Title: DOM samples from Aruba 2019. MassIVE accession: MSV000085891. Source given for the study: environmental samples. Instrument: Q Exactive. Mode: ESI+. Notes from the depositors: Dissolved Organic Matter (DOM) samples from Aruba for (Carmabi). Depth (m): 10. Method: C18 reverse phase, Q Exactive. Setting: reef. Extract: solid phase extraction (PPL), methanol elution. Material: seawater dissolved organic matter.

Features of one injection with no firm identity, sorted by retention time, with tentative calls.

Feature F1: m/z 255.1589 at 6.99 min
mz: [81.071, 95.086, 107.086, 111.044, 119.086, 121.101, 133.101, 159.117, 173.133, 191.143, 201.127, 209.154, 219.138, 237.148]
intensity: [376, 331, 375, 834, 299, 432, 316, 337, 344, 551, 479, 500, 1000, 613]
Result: Ion C14H23O4+, likely [M+H]+ of C14H22O4; structure open.
Annotated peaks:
m/z 81.071 C6H9+ (C8H14O4 lost)
m/z 95.086 C7H11+ (C7H12O4 lost)
m/z 107.086 C8H11+ (C6H12O4 lost)
m/z 111.044 C6H7O2+ (C8H16O2 lost)
m/z 119.086 C9H11+ (C5H12O4 lost)
m/z 121.101 C9H13+ (C5H10O4 lost)
m/z 133.101 C10H13+ (C4H10O4 lost)
m/z 159.117 C12H15+ (C2H8O4 lost)
m/z 173.133 C13H17+ (CH6O4 lost)
m/z 191.143 C13H19O+ (CH2O2 + H2O lost)
m/z 201.127 C14H17O+ (3 H2O lost)
m/z 209.154 C13H21O2+ (CH2O2 lost)
m/z 219.138 C14H19O2+ (2 H2O lost)

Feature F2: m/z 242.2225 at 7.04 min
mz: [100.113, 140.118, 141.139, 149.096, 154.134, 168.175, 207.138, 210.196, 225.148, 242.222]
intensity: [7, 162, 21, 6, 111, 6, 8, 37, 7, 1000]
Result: Ion C13H28N3O+, likely [M+H]+ of C13H27N3O; structure open.
Annotated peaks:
m/z 100.113 C6H14N+ (C7H14N2O lost)
m/z 140.118 C7H14N3+ (C6H14O lost)
m/z 141.139 C8H17N2+ (C5H11NO lost)
m/z 154.134 C8H16N3+ (C5H12O lost)
m/z 210.196 C12H24N3+ (CH4O lost)
m/z 242.222 C13H28N3O+ (precursor)

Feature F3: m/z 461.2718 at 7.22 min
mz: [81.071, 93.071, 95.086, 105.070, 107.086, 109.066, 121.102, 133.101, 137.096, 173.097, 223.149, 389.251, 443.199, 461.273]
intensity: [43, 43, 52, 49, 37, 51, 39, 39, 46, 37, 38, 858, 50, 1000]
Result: Tentative composition C19H37N6O7+. The call may need more than this one scan.
Annotated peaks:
m/z 81.071 C6H9+
m/z 93.071 C7H9+
m/z 95.086 C7H11+
m/z 105.070 C8H9+
m/z 107.086 C8H11+
m/z 109.066 C7H9O+
m/z 121.102 C9H13+
m/z 133.101 C10H13+
m/z 137.096 C9H13O+
m/z 173.097 C12H13O+
m/z 389.251 C16H33N6O5+ (C3H4O2 lost)
m/z 461.273 C19H37N6O7+ (precursor)

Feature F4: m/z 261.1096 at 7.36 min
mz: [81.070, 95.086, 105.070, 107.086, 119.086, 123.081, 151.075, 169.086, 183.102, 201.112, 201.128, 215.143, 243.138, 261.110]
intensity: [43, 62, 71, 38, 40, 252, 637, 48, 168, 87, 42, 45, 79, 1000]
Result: Ion C13H18NaO4+, likely [M+Na]+ of C13H18O4; structure open. A better scan would help confirm this.
Annotated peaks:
m/z 81.070 C6H9+ (C7H9NaO4 lost)
m/z 95.086 C7H11+ (C6H7NaO4 lost)
m/z 105.070 C8H9+ (C5H9NaO4 lost)
m/z 107.086 C8H11+ (C5H7NaO4 lost)
m/z 119.086 C9H11+ (C4H7NaO4 lost)
m/z 123.081 C8H11O+ (C5H7NaO3 lost)
m/z 151.075 C9H11O2+ (C4H7NaO2 lost)
m/z 169.086 C9H13O3+ (C4H5NaO lost)
m/z 183.102 C10H15O3+ (C3H3NaO lost)
m/z 201.112 C10H17O4+ (C3HNa lost)
m/z 261.110 C13H18NaO4+ (precursor)

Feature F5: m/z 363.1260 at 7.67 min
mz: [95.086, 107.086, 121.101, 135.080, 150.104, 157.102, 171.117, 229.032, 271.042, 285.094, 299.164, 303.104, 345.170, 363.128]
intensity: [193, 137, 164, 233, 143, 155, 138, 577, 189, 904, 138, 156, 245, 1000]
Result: Ranked ion formulas (unconfirmed): C19H23O5S+, score 0.67; C13H24NaO10+, score 0.20. If C19H23O5S+: main product ions: 299.164 C19H23O3+, 285.094 C17H17O2S+, 229.032 C13H9O2S+, 171.117 C13H15+, 157.102 C12H13+, 135.080 C9H11O+, 121.101 C9H13+, 107.086 C8H11+, 95.086 C7H11+. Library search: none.

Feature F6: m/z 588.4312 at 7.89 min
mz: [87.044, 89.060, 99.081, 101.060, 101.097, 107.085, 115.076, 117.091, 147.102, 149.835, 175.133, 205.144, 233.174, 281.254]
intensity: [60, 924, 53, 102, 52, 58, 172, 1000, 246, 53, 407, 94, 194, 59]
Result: Fragments with one fitting formula: 147.102 C7H15O3+, 117.091 C6H13O2+, 115.076 C6H11O2+, 107.085 C8H11+, 101.060 C5H9O2+, 99.081 C6H11O+, 89.060 C4H9O2+, 87.044 C4H7O2+. Often a marker: 89.060 (polyethylene glycol unit); isomers are possible. No formula scored well. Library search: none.

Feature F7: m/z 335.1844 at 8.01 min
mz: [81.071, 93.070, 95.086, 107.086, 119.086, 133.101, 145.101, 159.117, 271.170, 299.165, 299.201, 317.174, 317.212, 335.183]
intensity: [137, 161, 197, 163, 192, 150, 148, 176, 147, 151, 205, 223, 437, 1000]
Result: Mass differences fit H2O to 317.174, 2 H2O to 299.165, CH2O2 + H2O to 271.170. Fragments with one fitting formula: 159.117 C12H15+, 145.101 C11H13+, 133.101 C10H13+, 119.086 C9H11+, 107.086 C8H11+, 93.070 C7H9+. No formula scored well. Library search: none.

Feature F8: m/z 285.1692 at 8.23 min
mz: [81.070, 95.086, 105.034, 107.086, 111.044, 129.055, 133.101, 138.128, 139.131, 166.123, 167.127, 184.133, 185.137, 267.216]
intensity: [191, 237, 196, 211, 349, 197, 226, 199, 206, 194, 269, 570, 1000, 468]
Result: Ion C15H25O5+, likely [M+H]+ of C15H24O5; structure open. A better scan would help confirm this.
Ranked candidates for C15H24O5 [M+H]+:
Dihydroartemisinin, CC1CCC2C(C)C(O)OC3OC4(C)CCC1C32OO4: 0.12
CC(C)(C)C1(O)CC2OCCC23COC2OCC(O)C231: 0.03
something else: 0.85
Annotated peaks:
m/z 81.070 C6H9+
m/z 95.086 C7H11+ (C8H14O5 lost)
m/z 105.034 C7H5O+ (C8H20O4 lost)
m/z 107.086 C8H11+ (C7H14O5 lost)
m/z 111.044 C6H7O2+ (C9H18O3 lost)
m/z 129.055 C6H9O3+ (C9H16O2 lost)
m/z 133.101 C10H13+ (C5H12O5 lost)
